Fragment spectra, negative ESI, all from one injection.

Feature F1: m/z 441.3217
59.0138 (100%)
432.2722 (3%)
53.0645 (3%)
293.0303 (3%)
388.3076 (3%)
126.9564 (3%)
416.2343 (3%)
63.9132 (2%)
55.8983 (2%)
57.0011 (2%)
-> Ion formula probably C25H45O6-. Energy setting: 27.5.
Peaks:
59.0138: C2H3O2-
Structure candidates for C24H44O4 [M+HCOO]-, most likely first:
butyl (Z,12R)-12-acetyloxyoctadec-9-enoate, CCCCCCC(CC=CCCCCCCCC(=O)OCCCC)OC(C)=O, p=0.11
not listed, p=0.89

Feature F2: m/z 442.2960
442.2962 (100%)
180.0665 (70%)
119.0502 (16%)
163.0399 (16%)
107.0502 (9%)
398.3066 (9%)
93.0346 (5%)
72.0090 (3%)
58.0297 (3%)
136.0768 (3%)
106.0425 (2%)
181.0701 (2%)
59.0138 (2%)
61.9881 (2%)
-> A weak lead: FA 18:2 amide of tyrosine, C27H41NO4, [M-H]-. Energy setting: 27.5.
Peaks:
442.2962: C27H40NO4- precursor
398.3066: C26H40NO2- (loss of CO2)
180.0665: C9H10NO3-
163.0399: C9H7O3-
136.0768: C8H10NO-
119.0502: C8H7O-
107.0502: C7H7O-
93.0346: C6H5O-
72.0090: C2H2NO2-
58.0297: C2H4NO-

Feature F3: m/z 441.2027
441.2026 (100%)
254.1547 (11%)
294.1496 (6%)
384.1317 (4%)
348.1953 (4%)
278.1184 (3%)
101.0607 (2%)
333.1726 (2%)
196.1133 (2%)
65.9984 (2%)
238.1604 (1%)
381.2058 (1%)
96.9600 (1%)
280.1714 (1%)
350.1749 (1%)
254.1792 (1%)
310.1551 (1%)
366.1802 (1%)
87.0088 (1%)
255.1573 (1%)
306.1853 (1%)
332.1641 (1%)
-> Low-mass fragments fit 101.0607 C5H9O2-, 87.0088 C3H3O3-. Energy setting: 27.5.

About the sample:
Species named by the depositors: Bassia scoparia
Instrument: Q Exactive
Project: Reference metabolome of Bassia scoparia, several tissues, redundant spectra removed
